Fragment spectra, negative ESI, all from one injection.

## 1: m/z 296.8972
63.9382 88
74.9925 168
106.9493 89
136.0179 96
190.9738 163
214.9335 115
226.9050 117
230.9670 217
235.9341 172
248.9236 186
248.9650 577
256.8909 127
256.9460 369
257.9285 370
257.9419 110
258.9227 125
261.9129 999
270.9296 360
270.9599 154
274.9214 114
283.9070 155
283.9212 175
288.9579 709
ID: Reads as inorganic or metal-containing ion. Estimated probability 0.80. tR 12.8 min. Collision energy 35.

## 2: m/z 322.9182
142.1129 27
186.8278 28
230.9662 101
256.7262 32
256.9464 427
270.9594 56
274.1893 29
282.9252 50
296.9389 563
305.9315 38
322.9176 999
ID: Reads as inorganic or metal-containing ion. Estimated probability 0.80. tR 12.0 min. Collision energy 35.

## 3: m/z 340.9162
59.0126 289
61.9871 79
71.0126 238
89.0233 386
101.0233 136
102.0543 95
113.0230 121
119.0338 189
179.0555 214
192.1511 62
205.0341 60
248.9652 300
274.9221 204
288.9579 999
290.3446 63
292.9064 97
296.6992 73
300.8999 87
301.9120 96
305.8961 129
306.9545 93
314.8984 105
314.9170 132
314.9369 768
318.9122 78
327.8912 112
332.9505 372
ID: Reads as inorganic or metal-containing ion. A better scan would help confirm this. Estimated probability 0.78. tR 12.7 min. Collision energy 35.

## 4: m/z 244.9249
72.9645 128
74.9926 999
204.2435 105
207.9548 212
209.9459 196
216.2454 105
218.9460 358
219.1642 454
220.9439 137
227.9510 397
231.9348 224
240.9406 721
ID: Reads as inorganic or metal-containing ion. Estimated probability 0.80. tR 13.1 min. Collision energy 35.

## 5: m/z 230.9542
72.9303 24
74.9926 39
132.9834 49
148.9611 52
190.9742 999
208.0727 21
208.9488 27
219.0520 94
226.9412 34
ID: Reads as inorganic or metal-containing ion. Estimated probability 0.80. tR 12.1 min. Collision energy 35.

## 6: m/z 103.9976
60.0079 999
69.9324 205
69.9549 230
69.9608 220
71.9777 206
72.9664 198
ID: Reads as inorganic or metal-containing ion. Estimated probability 0.65. tR 13.5 min. Collision energy 35.

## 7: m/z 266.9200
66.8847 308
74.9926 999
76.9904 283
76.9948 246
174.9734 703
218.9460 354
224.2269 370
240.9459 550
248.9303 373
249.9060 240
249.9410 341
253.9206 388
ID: Reads as inorganic or metal-containing ion. Estimated probability 0.65. tR 13.9 min. Collision energy 35.

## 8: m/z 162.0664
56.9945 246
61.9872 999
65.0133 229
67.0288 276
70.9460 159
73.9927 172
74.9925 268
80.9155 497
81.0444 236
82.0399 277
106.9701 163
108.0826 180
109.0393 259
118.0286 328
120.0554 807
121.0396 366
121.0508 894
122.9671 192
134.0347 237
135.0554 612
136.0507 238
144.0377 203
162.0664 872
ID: Losses from the precursor: HCN to 135.0554, C2H4 to 134.0347, C2H2O to 120.0554. tR 12.1 min. Collision energy 35.

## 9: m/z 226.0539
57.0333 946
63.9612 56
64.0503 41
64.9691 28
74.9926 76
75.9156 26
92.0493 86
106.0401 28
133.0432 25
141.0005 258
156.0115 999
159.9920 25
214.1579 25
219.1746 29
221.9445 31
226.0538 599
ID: Ion formula probably C10H12NO3S-. The call may need more than this one scan. tR 13.2 min. Collision energy 35.

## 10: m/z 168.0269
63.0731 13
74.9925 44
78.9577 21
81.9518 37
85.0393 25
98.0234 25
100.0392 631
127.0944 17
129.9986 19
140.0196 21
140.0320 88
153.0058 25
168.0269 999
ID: Likely salt cluster ion: C5H7NO4Na-. Estimated probability 0.97. tR 12.4 min. Collision energy 35.

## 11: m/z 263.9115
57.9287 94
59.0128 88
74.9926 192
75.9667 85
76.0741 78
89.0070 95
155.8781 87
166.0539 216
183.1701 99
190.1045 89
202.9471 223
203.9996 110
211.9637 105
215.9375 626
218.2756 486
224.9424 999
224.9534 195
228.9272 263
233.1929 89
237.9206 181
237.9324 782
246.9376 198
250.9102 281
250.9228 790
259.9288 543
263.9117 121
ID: Reads as inorganic or metal-containing ion. Estimated probability 0.80. tR 11.9 min. Collision energy 35.

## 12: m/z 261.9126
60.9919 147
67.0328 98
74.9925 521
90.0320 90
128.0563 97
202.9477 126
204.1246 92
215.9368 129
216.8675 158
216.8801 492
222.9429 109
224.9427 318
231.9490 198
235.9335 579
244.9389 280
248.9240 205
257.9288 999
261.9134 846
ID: Reads as inorganic or metal-containing ion. Estimated probability 0.80. tR 13.7 min. Collision energy 35.

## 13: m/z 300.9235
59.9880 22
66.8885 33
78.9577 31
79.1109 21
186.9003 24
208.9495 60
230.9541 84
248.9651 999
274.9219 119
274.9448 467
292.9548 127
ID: Reads as inorganic or metal-containing ion. Estimated probability 0.80. tR 13.0 min. Collision energy 35.

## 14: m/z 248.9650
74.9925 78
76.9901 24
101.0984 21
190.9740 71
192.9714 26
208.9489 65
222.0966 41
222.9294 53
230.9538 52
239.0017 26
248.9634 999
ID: Reads as inorganic or metal-containing ion. Estimated probability 0.80. tR 12.2 min. Collision energy 35.

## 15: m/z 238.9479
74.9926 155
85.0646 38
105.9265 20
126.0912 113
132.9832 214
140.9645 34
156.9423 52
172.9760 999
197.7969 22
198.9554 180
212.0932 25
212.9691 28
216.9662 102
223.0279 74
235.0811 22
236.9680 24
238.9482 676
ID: Reads as inorganic or metal-containing ion. Estimated probability 0.80. tR 13.3 min. Collision energy 35.

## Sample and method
Instrument: Q Exactive
Study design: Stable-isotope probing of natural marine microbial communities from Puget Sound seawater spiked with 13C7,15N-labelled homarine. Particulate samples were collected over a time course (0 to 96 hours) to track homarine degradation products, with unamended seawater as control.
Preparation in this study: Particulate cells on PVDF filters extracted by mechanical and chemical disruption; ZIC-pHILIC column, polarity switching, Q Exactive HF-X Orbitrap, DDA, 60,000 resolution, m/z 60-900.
Sample metadata: time: 0 hours; latitude and longitude as deposited: 48.15 N, 123.01 W; method: HILIC negative mode DDA; material: marine particulate matter on filter; treatment: unamended control (no labelled homarine); setting: Puget Sound seawater, 8 m depth, summer
Dataset: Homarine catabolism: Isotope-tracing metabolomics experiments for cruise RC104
